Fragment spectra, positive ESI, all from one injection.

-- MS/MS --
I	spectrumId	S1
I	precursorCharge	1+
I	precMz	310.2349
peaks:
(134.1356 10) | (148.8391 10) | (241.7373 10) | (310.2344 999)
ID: Composition C16H33NNaO3+; not identified further. This ion alone may not settle the call. It comes off at 5.8 min.

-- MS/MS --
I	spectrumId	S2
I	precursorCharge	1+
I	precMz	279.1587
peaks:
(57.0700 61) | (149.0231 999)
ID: [M+H]+ of C16H22O4; a weak lead is Dibutyl phthalate, CCCCOC(=O)c1ccccc1C(=O)OCCCC or something close to it. It comes off at 6.0 min.
Peak formulas, by exact mass: m/z 57.0700 C4H9+; m/z 149.0231 C8H5O3+
Candidates for C16H22O4 [M+H]+, with the chance of each: Dibutyl phthalate, CCCCOC(=O)c1ccccc1C(=O)OCCCC (41%); Diisobutyl phthalate, CC(C)COC(=O)c1ccccc1C(=O)OCC(C)C (11%); Octyl hydrogen phthalate, CCCCCCCCOC(=O)c1ccccc1C(=O)O (8%); something else (40%)

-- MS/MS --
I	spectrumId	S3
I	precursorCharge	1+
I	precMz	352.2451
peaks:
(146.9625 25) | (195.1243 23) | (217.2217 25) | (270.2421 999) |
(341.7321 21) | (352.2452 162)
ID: Ranked ion formulas (unconfirmed): C18H35NNaO4+ (score 0.17, explains 57%). It comes off at 6.0 min.

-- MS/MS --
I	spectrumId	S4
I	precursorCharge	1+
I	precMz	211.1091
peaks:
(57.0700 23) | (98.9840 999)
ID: [M+H]+ of C8H19O4P; best candidate, uncertain: Di-n-butyl phosphate, CCCCOP(=O)(O)OCCCC. Class: Organic phosphoric acids and derivatives. It comes off at 6.0 min.
Peak formulas, by exact mass: m/z 98.9840 H4O4P+
Candidates for C8H19O4P [M+H]+, with the chance of each: Di-n-butyl phosphate, CCCCOP(=O)(O)OCCCC (62%); bis(2-methylpropyl) hydrogen phosphate, CC(C)COP(=O)(O)OCC(C)C (5%); something else (33%)

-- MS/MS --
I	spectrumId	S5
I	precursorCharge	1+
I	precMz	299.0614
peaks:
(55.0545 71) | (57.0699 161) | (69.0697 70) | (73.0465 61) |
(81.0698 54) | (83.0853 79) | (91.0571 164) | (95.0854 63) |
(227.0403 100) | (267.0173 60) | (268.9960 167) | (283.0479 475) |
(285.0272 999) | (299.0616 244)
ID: Low-mass fragments fit 95.0854 C7H11+, 83.0853 C6H11+, 81.0698 C6H9+, 69.0697 C5H9+, 57.0699 C4H9+, 55.0545 C4H7+. It comes off at 5.9 min.

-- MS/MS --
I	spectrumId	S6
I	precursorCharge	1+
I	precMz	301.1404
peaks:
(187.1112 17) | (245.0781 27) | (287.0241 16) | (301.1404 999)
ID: [M+Na]+ of C16H22O4; a weak lead is Dibutyl phthalate, CCCCOC(=O)c1ccccc1C(=O)OCCCC or something close to it. It comes off at 6.0 min.
Peak formulas, by exact mass: m/z 187.1112 C13H15O+; m/z 245.0781 C12H14NaO4+ (C4H8 lost); m/z 301.1404 precursor
Candidates for C16H22O4 [M+Na]+, with the chance of each: Dibutyl phthalate, CCCCOC(=O)c1ccccc1C(=O)OCCCC (51%); Diisobutyl phthalate, CC(C)COC(=O)c1ccccc1C(=O)OCC(C)C (10%); something else (39%)

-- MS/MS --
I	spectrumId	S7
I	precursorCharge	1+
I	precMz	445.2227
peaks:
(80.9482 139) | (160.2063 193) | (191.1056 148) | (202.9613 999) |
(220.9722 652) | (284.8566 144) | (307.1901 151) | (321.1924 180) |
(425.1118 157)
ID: [M+Na]+ of C20H38O7S; best candidate, uncertain: Docusate, CCCCC(CC)COC(=O)CC(C(=O)OCC(CC)CCCC)S(=O)(=O)O. It comes off at 5.8 min.
Peak formulas, by exact mass: m/z 191.1056 C12H15O2+; m/z 202.9613 C4H4NaO6S+; m/z 220.9722 C4H6NaO7S+; m/z 307.1901 C18H27O4+
Candidates for C20H38O7S [M+Na]+, with the chance of each: Docusate, CCCCC(CC)COC(=O)CC(C(=O)OCC(CC)CCCC)S(=O)(=O)O (56%); 1,4-dioctoxy-1,4-dioxobutane-2-sulfonic acid, CCCCCCCCOC(=O)CC(C(=O)OCCCCCCCC)S(=O)(=O)O (4%); CCC(C)CCC(C)OC(=O)CC(C(=O)OC(C)CCC(C)CC)S(=O)(=O)O (4%); 4-hexadecoxy-4-oxo-3-sulfobutanoic acid, CCCCCCCCCCCCCCCCOC(=O)C(CC(=O)O)S(=O)(=O)O (3%); something else (33%)

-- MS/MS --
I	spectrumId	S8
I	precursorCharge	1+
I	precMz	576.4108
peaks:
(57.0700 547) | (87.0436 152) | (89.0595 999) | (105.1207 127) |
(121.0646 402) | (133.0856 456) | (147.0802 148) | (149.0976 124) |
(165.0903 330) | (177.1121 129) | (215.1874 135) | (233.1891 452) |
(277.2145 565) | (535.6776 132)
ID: [M+NH4]+ of C30H54O9; best candidate, uncertain: Anapoe-X-114, CC(C)(C)CC(C)(C)c1ccc(OCCOCCOCCOCCOCCOCCOCCOCCO)cc1. It comes off at 5.9 min.
Peak formulas, by exact mass: m/z 57.0700 C4H9+; m/z 87.0436 C4H7O2+; m/z 89.0595 C4H9O2+; m/z 121.0646 C8H9O+; m/z 133.0856 C6H13O3+; m/z 147.0802 C10H11O+; m/z 165.0903 C10H13O2+; m/z 177.1121 C8H17O4+; m/z 233.1891 C16H25O+
Candidates for C30H54O9 [M+NH4]+, with the chance of each: Anapoe-X-114, CC(C)(C)CC(C)(C)c1ccc(OCCOCCOCCOCCOCCOCCOCCOCCO)cc1 (51%); CCCCCCCCc1ccc(OCCOCCOCCOCCOCCOCCOCCOCCO)cc1 (11%); something else (38%)

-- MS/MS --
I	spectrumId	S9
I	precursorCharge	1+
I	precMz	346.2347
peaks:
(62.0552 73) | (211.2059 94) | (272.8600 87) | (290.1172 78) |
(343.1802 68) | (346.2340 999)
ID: Composition C19H33NNaO3+; not identified further. This ion alone may not settle the call. It comes off at 5.7 min.

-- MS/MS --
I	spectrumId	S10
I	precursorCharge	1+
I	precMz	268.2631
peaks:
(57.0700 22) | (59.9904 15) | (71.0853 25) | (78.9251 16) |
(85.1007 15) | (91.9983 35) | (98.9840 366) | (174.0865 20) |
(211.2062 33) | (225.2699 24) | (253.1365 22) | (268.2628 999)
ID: Low-mass fragments fit 71.0853 C5H11+, 57.0700 C4H9+. It comes off at 6.1 min.

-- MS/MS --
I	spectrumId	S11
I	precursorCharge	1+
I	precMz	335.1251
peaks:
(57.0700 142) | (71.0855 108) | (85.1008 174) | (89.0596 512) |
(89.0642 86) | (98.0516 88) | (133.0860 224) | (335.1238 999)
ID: Likely Benzyl butyl phthalate, CCCCOC(=O)c1ccccc1C(=O)OCc1ccccc1 or a close isomer (C19H20O4, [M+Na]+). This ion alone may not settle the call. It comes off at 5.9 min.
Peak formulas, by exact mass: m/z 57.0700 C4H9+; m/z 71.0855 C5H11+; m/z 85.1008 C6H13+; m/z 335.1238 precursor

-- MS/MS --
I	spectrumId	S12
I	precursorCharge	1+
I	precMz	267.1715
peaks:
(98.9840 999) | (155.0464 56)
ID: Likely Tributyl phosphate, CCCCOP(=O)(OCCCC)OCCCC (C12H27O4P, [M+H]+). It comes off at 6.0 min.
Peak formulas, by exact mass: m/z 98.9840 H4O4P+; m/z 155.0464 C4H12O4P+
Candidates for C12H27O4P [M+H]+, with the chance of each: Tributyl phosphate, CCCCOP(=O)(OCCCC)OCCCC (75%); Triisobutyl phosphate, CC(C)COP(=O)(OCC(C)C)OCC(C)C (6%); something else (19%)

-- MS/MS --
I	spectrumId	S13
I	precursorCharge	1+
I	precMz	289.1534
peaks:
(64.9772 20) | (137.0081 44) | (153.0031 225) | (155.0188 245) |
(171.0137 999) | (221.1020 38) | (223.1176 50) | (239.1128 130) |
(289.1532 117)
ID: Composition C12H27NaO4P+; not identified further. This ion alone may not settle the call. Some main peaks are unassigned, so the spectrum may be mixed. It comes off at 6.0 min.

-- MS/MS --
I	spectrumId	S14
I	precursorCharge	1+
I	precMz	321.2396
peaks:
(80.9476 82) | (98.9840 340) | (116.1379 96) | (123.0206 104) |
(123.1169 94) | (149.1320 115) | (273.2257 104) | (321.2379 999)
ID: Low-mass fragments fit 123.1169 C9H15+. It comes off at 6.0 min.

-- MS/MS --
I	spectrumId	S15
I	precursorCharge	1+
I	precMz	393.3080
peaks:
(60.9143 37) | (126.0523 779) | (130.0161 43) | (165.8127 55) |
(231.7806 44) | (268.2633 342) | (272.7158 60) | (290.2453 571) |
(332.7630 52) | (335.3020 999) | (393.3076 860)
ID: Likely Myristamidopropyl betaine, CCCCCCCCCCCCCC(=O)NCCC[N+](C)(C)CC(=O)[O-] or a close isomer (C21H42N2O3, [M+Na]+). It comes off at 6.1 min.
Peak formulas, by exact mass: m/z 126.0523 C4H9NNaO2+; m/z 268.2633 C17H34NO+; m/z 290.2453 C17H33NNaO+; m/z 335.3020 C19H40N2NaO+ (C2H2O2 lost); m/z 393.3076 precursor
Candidates for C21H42N2O3 [M+Na]+, with the chance of each: Myristamidopropyl betaine, CCCCCCCCCCCCCC(=O)NCCC[N+](C)(C)CC(=O)[O-] (74%); something else (26%)

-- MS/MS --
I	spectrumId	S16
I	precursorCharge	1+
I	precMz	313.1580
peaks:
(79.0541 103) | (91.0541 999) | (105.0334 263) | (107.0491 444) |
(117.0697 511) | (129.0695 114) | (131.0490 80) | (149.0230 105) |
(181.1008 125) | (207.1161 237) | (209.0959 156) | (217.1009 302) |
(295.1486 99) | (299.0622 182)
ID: Likely formula C23H20O ([M+H]+, ion C23H21O+). It comes off at 6.1 min.
Peak formulas, by exact mass: m/z 79.0541 C6H7+; m/z 91.0541 C7H7+; m/z 105.0334 C7H5O+; m/z 107.0491 C7H7O+; m/z 117.0697 C9H9+; m/z 129.0695 C10H9+; m/z 131.0490 C9H7O+; m/z 181.1008 C14H13+; m/z 207.1161 C16H15+; m/z 209.0959 C15H13O+; m/z 217.1009 C17H13+ (C6H8O lost); m/z 295.1486 C23H19+ (H2O lost)

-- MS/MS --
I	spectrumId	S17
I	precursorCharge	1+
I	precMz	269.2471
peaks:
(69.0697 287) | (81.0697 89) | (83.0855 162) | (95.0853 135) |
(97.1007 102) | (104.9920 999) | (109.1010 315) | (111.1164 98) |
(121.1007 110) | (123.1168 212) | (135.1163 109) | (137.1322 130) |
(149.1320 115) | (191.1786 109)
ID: Likely formula C17H32O2 ([M+H]+, ion C17H33O2+). It comes off at 5.7 min.
Peak formulas, by exact mass: m/z 69.0697 C5H9+; m/z 81.0697 C6H9+; m/z 83.0855 C6H11+; m/z 95.0853 C7H11+; m/z 97.1007 C7H13+; m/z 109.1010 C8H13+; m/z 111.1164 C8H15+; m/z 121.1007 C9H13+; m/z 123.1168 C9H15+; m/z 135.1163 C10H15+; m/z 137.1322 C10H17+; m/z 191.1786 C14H23+ (C3H10O2 lost)

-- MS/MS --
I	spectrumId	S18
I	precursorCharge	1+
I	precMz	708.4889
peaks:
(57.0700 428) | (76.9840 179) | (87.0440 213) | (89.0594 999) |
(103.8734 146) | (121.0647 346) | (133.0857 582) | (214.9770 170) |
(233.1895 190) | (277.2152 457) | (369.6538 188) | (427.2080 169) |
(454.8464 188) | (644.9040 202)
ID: Likely Octoxynol-11, CC(C)(C)CC(C)(C)c1ccc(OCCOCCOCCOCCOCCOCCOCCOCCOCCOCCOCCO)cc1 (C36H66O12, [M+NH4]+). It comes off at 5.8 min.
Peak formulas, by exact mass: m/z 57.0700 C4H9+ (piece *C(C)(C)C); m/z 87.0440 C4H7O2+; m/z 89.0594 C4H9O2+ (piece *CCOCCO); m/z 121.0647 C8H9O+; m/z 133.0857 C6H13O3+ (piece *CCOCCOCCO); m/z 233.1895 C16H25O+ (piece *CCOc1ccc(C(C)(C)CC(C)(C)C)cc1); m/z 277.2152 C18H29O2+ (piece *CCOCCOc1ccc(C(C)(C)CC(C)(C)C)cc1)
Candidates for C36H66O12 [M+NH4]+, with the chance of each: Octoxynol-11, CC(C)(C)CC(C)(C)c1ccc(OCCOCCOCCOCCOCCOCCOCCOCCOCCOCCOCCO)cc1 (72%); CCCCCCCCc1ccc(OCCOCCOCCOCCOCCOCCOCCOCCOCCOCCOCCO)cc1 (3%); something else (25%)

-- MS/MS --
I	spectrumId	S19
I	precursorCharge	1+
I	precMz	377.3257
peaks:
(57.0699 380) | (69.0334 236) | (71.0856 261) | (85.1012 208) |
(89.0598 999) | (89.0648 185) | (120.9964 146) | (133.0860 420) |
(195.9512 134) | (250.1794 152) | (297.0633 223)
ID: [M+H]+ of C21H44O5; a weak lead is 2-[2-[2-(2-tridecoxyethoxy)ethoxy]ethoxy]ethanol, CCCCCCCCCCCCCOCCOCCOCCOCCO or something close to it. It comes off at 6.0 min.
Peak formulas, by exact mass: m/z 57.0699 C4H9+; m/z 69.0334 C4H5O+; m/z 71.0856 C5H11+; m/z 85.1012 C6H13+
Candidates for C21H44O5 [M+H]+, with the chance of each: 2-[2-[2-(2-tridecoxyethoxy)ethoxy]ethoxy]ethanol, CCCCCCCCCCCCCOCCOCCOCCOCCO (33%); something else (67%)

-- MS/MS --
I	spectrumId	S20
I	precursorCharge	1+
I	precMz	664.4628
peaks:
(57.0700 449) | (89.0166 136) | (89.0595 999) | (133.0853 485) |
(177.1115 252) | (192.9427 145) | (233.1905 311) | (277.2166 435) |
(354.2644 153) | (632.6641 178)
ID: [M+NH4]+ of C34H62O11; best candidate, uncertain: Oxtoxynol-10, CC(C)(C)CC(C)(C)c1ccc(OCCOCCOCCOCCOCCOCCOCCOCCOCCOCCO)cc1. It comes off at 5.8 min.
Peak formulas, by exact mass: m/z 57.0700 C4H9+; m/z 89.0595 C4H9O2+; m/z 133.0853 C6H13O3+; m/z 177.1115 C8H17O4+; m/z 233.1905 C16H25O+; m/z 277.2166 C18H29O2+; m/z 354.2644 C20H36NO4+
Candidates for C34H62O11 [M+NH4]+, with the chance of each: Oxtoxynol-10, CC(C)(C)CC(C)(C)c1ccc(OCCOCCOCCOCCOCCOCCOCCOCCOCCOCCO)cc1 (54%); something else (46%)

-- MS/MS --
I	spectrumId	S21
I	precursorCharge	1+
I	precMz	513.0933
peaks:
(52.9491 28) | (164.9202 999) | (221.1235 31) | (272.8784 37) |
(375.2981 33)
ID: Likely inorganic or metal-containing ion. It comes off at 6.0 min.

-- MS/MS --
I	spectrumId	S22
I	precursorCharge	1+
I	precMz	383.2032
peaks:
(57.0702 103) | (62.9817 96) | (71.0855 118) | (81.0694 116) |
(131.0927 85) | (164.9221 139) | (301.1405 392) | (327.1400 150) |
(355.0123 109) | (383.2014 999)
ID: [M+Na]+ of C18H32O7; best candidate, uncertain: Tributyl citrate, CCCCOC(=O)CC(O)(CC(=O)OCCCC)C(=O)OCCCC. It comes off at 6.0 min.
Peak formulas, by exact mass: m/z 57.0702 C4H9+; m/z 71.0855 C5H11+; m/z 81.0694 C6H9+; m/z 327.1400 C14H24NaO7+ (C4H8 lost); m/z 383.2014 precursor
Candidates for C18H32O7 [M+Na]+, with the chance of each: Tributyl citrate, CCCCOC(=O)CC(O)(CC(=O)OCCCC)C(=O)OCCCC (56%); something else (44%)

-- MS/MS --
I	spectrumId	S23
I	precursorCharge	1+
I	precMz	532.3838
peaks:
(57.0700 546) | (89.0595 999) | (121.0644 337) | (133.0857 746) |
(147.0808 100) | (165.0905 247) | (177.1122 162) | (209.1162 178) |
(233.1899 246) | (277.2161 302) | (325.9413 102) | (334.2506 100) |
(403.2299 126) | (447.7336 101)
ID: Likely CC(C)(C)CC(C)(C)c1ccc(OCCOCCOCCOCCOCCOCCOCCO)cc1 (C28H50O8, [M+NH4]+). It comes off at 6.0 min.
Peak formulas, by exact mass: m/z 57.0700 C4H9+ (piece *C(C)(C)C); m/z 121.0644 C8H9O+; m/z 147.0808 C10H11O+; m/z 165.0905 C10H13O2+; m/z 209.1162 C12H17O3+; m/z 233.1899 C16H25O+ (piece *CCOc1ccc(C(C)(C)CC(C)(C)C)cc1); m/z 277.2161 C18H29O2+ (piece *CCOCCOc1ccc(C(C)(C)CC(C)(C)C)cc1)
Candidates for C28H50O8 [M+NH4]+, with the chance of each: CC(C)(C)CC(C)(C)c1ccc(OCCOCCOCCOCCOCCOCCOCCO)cc1 (76%); something else (24%)

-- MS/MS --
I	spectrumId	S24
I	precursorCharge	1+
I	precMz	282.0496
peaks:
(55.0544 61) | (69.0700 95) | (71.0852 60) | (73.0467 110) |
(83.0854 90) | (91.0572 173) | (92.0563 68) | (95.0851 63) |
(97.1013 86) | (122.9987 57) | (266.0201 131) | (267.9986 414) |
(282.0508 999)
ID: Low-mass fragments fit 71.0852 C5H11+, 69.0700 C5H9+, 55.0544 C4H7+. It comes off at 6.0 min.

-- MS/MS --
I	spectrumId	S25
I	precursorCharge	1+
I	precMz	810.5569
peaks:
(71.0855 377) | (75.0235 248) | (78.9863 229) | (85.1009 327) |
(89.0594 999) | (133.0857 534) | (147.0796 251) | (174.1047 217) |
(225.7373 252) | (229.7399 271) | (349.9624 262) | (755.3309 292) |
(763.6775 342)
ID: [M+NH4]+ of C41H76O14; best candidate, uncertain: CCCCCCCCCc1ccc(OCCOCCOCCOCCOCCOCCOCCOCCOCCOCCOCCOCCOCCO)cc1. This scan alone may not settle the call. It comes off at 6.1 min.
Peak formulas, by exact mass: m/z 71.0855 C5H11+; m/z 85.1009 C6H13+; m/z 89.0594 C4H9O2+; m/z 133.0857 C6H13O3+; m/z 147.0796 C10H11O+
Candidates for C41H76O14 [M+NH4]+, with the chance of each: CCCCCCCCCc1ccc(OCCOCCOCCOCCOCCOCCOCCOCCOCCOCCOCCOCCOCCO)cc1 (53%); something else (47%)

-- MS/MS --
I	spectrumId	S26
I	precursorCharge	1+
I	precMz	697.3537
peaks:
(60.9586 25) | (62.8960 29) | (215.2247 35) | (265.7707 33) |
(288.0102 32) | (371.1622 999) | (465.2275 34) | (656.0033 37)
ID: Ranked ion formulas (unconfirmed): C34H53N2O13+ (score 0.20, explains 69%). It comes off at 6.0 min.

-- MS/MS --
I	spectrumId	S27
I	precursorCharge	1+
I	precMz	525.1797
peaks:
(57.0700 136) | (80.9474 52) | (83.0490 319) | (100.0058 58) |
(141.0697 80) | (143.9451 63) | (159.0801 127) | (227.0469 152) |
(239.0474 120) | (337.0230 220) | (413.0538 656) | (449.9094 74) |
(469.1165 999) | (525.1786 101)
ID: Likely formula C25H34O8P2 ([M+H]+, ion C25H35O8P2+). It comes off at 5.7 min.
Peak formulas, by exact mass: m/z 57.0700 C4H9+; m/z 83.0490 C5H7O+; m/z 141.0697 C11H9+; m/z 159.0801 C11H11O+; m/z 227.0469 C10H12O4P+; m/z 337.0230 C11H15O8P2+; m/z 413.0538 C17H19O8P2+; m/z 469.1165 C21H27O8P2+ (C4H8 lost); m/z 525.1786 precursor
Candidates for C25H34O8P2 [M+H]+, with the chance of each: CC(C)(C)c1ccc(OP2(=O)OCC3(CO2)COP(=O)(Oc2ccc(C(C)(C)C)cc2)OC3)cc1 (in silico) (9%); CC(C)(C)c1ccccc1OP1(=O)OCC2(CO1)COP(=O)(Oc1ccccc1C(C)(C)C)OC2 (in silico) (4%); something else (87%)

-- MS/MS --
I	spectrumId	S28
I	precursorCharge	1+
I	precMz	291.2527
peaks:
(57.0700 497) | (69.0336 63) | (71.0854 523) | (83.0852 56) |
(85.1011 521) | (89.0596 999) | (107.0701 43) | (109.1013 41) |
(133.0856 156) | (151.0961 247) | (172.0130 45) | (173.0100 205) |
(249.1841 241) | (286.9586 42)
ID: Likely 2-[2-(2-decoxyethoxy)ethoxy]ethanol, CCCCCCCCCCOCCOCCOCCO or a close isomer (C16H34O4, [M+H]+). It comes off at 5.9 min.
Peak formulas, by exact mass: m/z 57.0700 C4H9+; m/z 69.0336 C4H5O+; m/z 71.0854 C5H11+; m/z 83.0852 C6H11+; m/z 85.1011 C6H13+; m/z 107.0701 C4H11O3+; m/z 109.1013 C8H13+; m/z 151.0961 C6H15O4+
Candidates for C16H34O4 [M+H]+, with the chance of each: 2-[2-(2-decoxyethoxy)ethoxy]ethanol, CCCCCCCCCCOCCOCCOCCO (71%); 2-[2-[2-(8-methylnonoxy)ethoxy]ethoxy]ethanol, CC(C)CCCCCCCOCCOCCOCCO (3%); something else (26%)

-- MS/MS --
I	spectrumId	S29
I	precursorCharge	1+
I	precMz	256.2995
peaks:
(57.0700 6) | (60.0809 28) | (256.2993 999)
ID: Likely Trimethyltetradecylammonium, CCCCCCCCCCCCCC[N+](C)(C)C or a close isomer (C17H38N, [M]+). Class: Organonitrogen compounds. It comes off at 6.1 min.
Peak formulas, by exact mass: m/z 57.0700 C4H9+; m/z 60.0809 C3H10N+; m/z 256.2993 precursor
Candidates for C17H38N [M]+, with the chance of each: Trimethyltetradecylammonium, CCCCCCCCCCCCCC[N+](C)(C)C (82%); something else (18%)

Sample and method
Organism or sample type: Homo sapiens
Instrument: Thermo Q Exactive Orbitrap
Genotype: wild type
Material: lung cancer cells
Method: reversed phase C18, positive mode
Strain: A549
Time: 24 hours
Sample metadata: treatment: 10pc FBS and [U-13C6] glucose
Title: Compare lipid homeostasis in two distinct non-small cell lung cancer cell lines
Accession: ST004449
